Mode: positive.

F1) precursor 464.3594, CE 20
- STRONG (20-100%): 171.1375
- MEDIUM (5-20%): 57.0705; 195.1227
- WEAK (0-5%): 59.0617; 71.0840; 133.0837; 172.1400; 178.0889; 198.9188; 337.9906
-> Best ion formula, uncertain: C24H50NO7+. The call may need more than this one scan. Estimated probability 0.81. It comes off at 367 s.
Candidates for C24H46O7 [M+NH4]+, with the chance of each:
Tetraethylene glycol di(2-ethylhexanoate), CCCCC(CC)C(=O)OCCOCCOCCOCCOC(=O)C(CC)CCCC, p=0.48
2-[2-[2-(2-octanoyloxyethoxy)ethoxy]ethoxy]ethyl octanoate, CCCCCCCC(=O)OCCOCCOCCOCCOC(=O)CCCCCCC, p=0.03
other, p=0.49
Peaks:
57.0705: C4H9+
171.1375: C10H19O2+
195.1227: C8H19O5+

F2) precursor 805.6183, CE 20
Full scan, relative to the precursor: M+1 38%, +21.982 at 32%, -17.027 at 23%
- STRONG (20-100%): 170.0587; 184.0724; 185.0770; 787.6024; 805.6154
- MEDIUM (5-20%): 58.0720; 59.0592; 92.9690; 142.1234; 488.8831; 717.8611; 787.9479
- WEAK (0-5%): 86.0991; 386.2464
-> Composition C44H87NO9P+; not identified further. The selected precursor is its M+1 isotope peak. It comes off at 373 s.

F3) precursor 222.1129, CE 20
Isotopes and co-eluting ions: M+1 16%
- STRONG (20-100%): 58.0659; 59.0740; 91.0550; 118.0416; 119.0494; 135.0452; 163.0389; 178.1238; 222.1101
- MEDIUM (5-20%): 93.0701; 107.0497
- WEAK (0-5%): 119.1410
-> Composition C12H16NO3+; not identified further. A better scan would help confirm this. Estimated probability 0.98. It comes off at 372 s.
Peaks:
58.0659: C3H8N+
91.0550: C7H7+
93.0701: C7H9+
107.0497: C7H7O+
118.0416: C8H6O+•
119.0494: C8H7O+
163.0389: C9H7O3+
222.1101: C12H16NO3+ precursor

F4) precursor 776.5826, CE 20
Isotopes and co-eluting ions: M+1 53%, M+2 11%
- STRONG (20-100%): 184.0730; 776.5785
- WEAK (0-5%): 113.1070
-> Probably PC 34:1;O, C42H82NO9P, as [M+H]+. Estimated probability 0.74. It comes off at 362 s.
Peaks:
184.0730: C5H15NO4P+
776.5785: C42H83NO9P+ precursor

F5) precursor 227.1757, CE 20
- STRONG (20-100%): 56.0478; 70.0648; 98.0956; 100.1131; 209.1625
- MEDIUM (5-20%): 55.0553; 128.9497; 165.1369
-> Best ion formula, uncertain: C12H23N2O2+. It comes off at 375 s.

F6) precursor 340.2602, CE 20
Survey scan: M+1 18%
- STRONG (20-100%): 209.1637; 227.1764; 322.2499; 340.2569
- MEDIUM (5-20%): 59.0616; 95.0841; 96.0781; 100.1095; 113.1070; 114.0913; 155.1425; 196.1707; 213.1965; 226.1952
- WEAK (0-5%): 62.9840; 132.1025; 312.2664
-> By mass alone: 114.0913 C6H12NO+, 113.1070 C6H13N2+. No confident formula. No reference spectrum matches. It comes off at 361 s.

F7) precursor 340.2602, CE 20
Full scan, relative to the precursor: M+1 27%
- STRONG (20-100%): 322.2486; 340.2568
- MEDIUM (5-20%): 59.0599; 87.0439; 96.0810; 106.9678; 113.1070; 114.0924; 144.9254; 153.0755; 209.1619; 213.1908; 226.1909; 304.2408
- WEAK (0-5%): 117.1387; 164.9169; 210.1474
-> Mass differences fit H2O to 322.2486. Candidate ion formulas, none certain: C18H34N3O3+ (55% of fragment height). Top candidate: [M+H]+ of C18H33N3O3. Under C18H34N3O3+: peaks explained: 322.2486 C18H32N3O2+, 226.1909 C12H24N3O+, 117.1387 C6H17N2+, 113.1070 C6H13N2+, 96.0810 C6H10N+, 87.0439 C4H7O2+, 59.0599 C2H7N2+. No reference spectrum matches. It comes off at 365 s.

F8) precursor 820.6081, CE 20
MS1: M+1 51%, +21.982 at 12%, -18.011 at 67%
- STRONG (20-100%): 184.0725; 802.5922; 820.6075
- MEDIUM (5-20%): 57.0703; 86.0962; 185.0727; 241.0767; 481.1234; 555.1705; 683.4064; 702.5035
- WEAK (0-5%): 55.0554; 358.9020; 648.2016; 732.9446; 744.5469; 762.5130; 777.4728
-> Probably PC 36:1;O2, C44H87NO10P, as [M]+. Estimated probability 0.71. It comes off at 356 s.
Peaks:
57.0703: C4H9+
86.0962: C5H12N+
184.0725: C5H15NO4P+
702.5035: C38H73NO8P+
802.5922: C44H85NO9P+
820.6075: C44H87NO10P+ precursor

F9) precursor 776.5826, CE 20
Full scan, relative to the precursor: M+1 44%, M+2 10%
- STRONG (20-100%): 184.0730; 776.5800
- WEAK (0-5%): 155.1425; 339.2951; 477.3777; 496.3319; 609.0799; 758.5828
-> A weak lead: PC 34:1;O, C42H82NO9P, [M+H]+. A better scan would help confirm this. Estimated probability 0.69. It comes off at 370 s.
Peaks:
155.1425: C10H19O+
184.0730: C5H15NO4P+
776.5800: C42H83NO9P+ precursor

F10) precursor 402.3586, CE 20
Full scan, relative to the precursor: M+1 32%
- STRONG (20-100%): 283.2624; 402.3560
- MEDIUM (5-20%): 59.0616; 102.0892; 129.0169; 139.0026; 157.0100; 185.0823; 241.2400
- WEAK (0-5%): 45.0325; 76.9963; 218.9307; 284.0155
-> Best ion formula, uncertain: C23H48NO4+. The call may need more than this one scan. Estimated probability 0.58. It comes off at 366 s.
Peaks:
283.2624: C18H35O2+
402.3560: C23H48NO4+ precursor

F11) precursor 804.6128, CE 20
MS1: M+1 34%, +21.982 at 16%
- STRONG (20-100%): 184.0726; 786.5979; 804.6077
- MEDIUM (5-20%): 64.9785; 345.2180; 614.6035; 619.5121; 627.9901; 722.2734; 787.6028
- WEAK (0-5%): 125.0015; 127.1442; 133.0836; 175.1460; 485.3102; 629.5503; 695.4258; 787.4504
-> A weak lead: PC 36:1;O, C44H86NO9P, [M+H]+. Estimated probability 0.58. It comes off at 372 s.
Peaks:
184.0726: C5H15NO4P+
345.2180: C18H34O4P+
629.5503: C41H73O4+
786.5979: C44H85NO8P+
804.6077: C44H87NO9P+ precursor

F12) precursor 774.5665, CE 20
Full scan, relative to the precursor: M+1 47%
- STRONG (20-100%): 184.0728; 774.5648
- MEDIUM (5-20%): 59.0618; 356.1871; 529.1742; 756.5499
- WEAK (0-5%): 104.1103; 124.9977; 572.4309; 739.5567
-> Probably PC 34:2;O, C42H80NO9P, as [M+H]+. Estimated probability 0.84. It comes off at 356 s.
Peaks:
184.0728: C5H15NO4P+
774.5648: C42H81NO9P+ precursor

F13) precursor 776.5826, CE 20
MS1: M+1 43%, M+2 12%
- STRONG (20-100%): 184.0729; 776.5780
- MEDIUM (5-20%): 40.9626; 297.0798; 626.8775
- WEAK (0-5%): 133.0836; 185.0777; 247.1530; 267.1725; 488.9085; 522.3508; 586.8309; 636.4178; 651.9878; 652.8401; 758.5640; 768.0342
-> Best ion formula, uncertain: C42H83NO9P+. Estimated probability 0.69. It comes off at 358 s.
Peaks:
184.0729: C5H15NO4P+
267.1725: C12H28O4P+
776.5780: C42H83NO9P+ precursor

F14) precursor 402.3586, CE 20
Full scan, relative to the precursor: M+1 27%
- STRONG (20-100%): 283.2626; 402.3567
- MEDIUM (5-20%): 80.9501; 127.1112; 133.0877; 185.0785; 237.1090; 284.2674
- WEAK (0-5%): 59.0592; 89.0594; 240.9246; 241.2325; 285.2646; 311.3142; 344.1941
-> Candidate ion formulas, none certain: C23H48NO4+ (37% of fragment height). Under C23H48NO4+: peaks explained: 283.2626 C18H35O2+, 127.1112 C8H15O+. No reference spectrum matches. It comes off at 371 s.

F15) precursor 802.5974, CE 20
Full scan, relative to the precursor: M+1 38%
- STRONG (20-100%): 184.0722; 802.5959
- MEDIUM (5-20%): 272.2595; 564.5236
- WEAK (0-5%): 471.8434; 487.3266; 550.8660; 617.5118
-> C44H85NO9P+; most likely C44H84NO9P as [M+H]+. No structure assigned. Class: Glycerophospholipids. Estimated probability 0.80. It comes off at 374 s.
Peaks:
184.0722: C5H15NO4P+
617.5118: C39H69O5+
802.5959: C44H85NO9P+ precursor

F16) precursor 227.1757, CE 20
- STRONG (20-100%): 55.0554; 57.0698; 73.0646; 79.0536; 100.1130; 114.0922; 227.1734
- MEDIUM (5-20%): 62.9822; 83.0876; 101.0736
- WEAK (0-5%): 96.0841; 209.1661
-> Composition C12H23N2O2+; not identified further. A better scan would help confirm this. Estimated probability 0.91. It comes off at 356 s.
Peaks:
57.0698: C4H9+
73.0646: C4H9O+
79.0536: C6H7+
100.1130: C6H14N+
114.0922: C6H12NO+
227.1734: C12H23N2O2+ precursor

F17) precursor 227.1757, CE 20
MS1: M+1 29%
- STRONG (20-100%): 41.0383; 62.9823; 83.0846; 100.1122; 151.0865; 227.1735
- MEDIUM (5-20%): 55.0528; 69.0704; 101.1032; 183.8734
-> Best ion formula, uncertain: C12H23N2O2+. Estimated probability 0.71. It comes off at 371 s.
Peaks:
41.0383: C3H5+
69.0704: C5H9+
83.0846: C6H11+
100.1122: C6H14N+
227.1735: C12H23N2O2+ precursor

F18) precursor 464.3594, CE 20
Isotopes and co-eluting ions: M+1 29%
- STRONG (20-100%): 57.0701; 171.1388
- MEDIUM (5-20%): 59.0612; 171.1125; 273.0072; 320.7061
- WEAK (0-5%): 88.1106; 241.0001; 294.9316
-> Best ion formula, uncertain: C24H50NO7+. The call may need more than this one scan. It comes off at 377 s.

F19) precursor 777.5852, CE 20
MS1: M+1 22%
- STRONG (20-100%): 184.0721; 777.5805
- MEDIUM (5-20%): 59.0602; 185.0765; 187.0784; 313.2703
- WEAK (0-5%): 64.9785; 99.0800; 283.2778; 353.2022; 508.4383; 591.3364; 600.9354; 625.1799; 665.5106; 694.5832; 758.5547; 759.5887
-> Composition C42H83NO9P+; not identified further. Class: Glycerophospholipids. The selected precursor is its M+1 isotope peak. Estimated probability 0.96. It comes off at 354 s.

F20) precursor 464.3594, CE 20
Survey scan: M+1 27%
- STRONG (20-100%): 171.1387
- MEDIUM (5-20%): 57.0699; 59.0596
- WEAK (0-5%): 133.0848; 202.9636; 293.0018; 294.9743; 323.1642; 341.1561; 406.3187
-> Best ion formula, uncertain: C24H50NO7+. The call may need more than this one scan. Estimated probability 0.81. It comes off at 355 s.
Candidates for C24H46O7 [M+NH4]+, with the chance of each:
Tetraethylene glycol di(2-ethylhexanoate), CCCCC(CC)C(=O)OCCOCCOCCOCCOC(=O)C(CC)CCCC, p=0.48
2-[2-[2-(2-octanoyloxyethoxy)ethoxy]ethoxy]ethyl octanoate, CCCCCCCC(=O)OCCOCCOCCOCCOC(=O)CCCCCCC, p=0.03
other, p=0.49
Peaks:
57.0699: C4H9+
171.1387: C10H19O2+

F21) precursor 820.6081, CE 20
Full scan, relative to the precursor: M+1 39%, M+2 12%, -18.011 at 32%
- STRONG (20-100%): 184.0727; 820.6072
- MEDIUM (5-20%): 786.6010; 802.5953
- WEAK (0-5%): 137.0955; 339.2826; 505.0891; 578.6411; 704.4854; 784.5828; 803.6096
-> C44H87NO10P+; most likely C44H86NO10P as [M+H]+. No structure assigned. Class: Glycerophospholipids. Estimated probability 0.85. It comes off at 365 s.
Peaks:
184.0727: C5H15NO4P+
704.4854: C37H71NO9P+
802.5953: C44H85NO9P+
820.6072: C44H87NO10P+ precursor

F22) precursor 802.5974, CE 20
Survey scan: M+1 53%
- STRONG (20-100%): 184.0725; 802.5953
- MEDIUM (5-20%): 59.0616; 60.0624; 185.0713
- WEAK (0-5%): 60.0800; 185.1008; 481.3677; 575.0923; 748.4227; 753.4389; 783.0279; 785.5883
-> C44H85NO9P+; most likely C44H84NO9P as [M+H]+. No structure assigned. Estimated probability 0.71. It comes off at 370 s.
Peaks:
60.0800: C3H10N+
184.0725: C5H15NO4P+
802.5953: C44H85NO9P+ precursor

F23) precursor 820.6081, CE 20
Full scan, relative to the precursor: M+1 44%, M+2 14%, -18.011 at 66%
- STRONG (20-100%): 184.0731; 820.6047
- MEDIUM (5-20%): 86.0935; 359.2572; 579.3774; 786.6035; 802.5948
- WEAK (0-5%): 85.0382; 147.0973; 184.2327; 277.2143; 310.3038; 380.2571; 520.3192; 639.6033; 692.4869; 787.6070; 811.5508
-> A weak lead: PC 36:1;O2, C44H87NO10P, [M]+. A better scan would help confirm this. Estimated probability 0.66. It comes off at 361 s.
Peaks:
184.0731: C5H15NO4P+
359.2572: C23H35O3+
802.5948: C44H85NO9P+
820.6047: C44H87NO10P+ precursor

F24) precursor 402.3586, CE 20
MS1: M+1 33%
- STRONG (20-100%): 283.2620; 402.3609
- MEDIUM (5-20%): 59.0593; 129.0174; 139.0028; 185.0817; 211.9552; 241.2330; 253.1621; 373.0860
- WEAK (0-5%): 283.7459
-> Best ion formula, uncertain: C23H48NO4+. The call may need more than this one scan. Estimated probability 0.60. It comes off at 358 s.
Peaks:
283.2620: C18H35O2+
402.3609: C23H48NO4+ precursor

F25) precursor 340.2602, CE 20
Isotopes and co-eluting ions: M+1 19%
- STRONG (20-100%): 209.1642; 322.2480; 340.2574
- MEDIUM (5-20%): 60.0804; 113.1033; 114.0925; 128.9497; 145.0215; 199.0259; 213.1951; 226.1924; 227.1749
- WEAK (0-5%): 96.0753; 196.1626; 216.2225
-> C18H34N3O3+; most likely C18H33N3O3 as [M+H]+. No structure assigned. Estimated probability 0.81. It comes off at 357 s.
Candidates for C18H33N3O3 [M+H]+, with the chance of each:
O=C1CCCCCNC(=O)CCCCCNC(=O)CCCCCN1, p=0.20
O=C1CCCCCNC(=O)CCCCC(=O)NCCCCCCN1 (in silico), p=0.15
other, p=0.65
Peaks:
60.0804: C3H10N+
209.1642: C12H21N2O+
213.1951: C12H25N2O+
227.1749: C12H23N2O2+
322.2480: C18H32N3O2+
340.2574: C18H34N3O3+ precursor

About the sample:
Organism listed for the study: Mesocricetus auratus
Mass spectrometer: Agilent 6545 QTOF
This injection: chromatography: Reversed phase; Agilent InfinityLab Poroshell 120 EC-C18 (100 x 3mm,2.7um); material: Brain
Project: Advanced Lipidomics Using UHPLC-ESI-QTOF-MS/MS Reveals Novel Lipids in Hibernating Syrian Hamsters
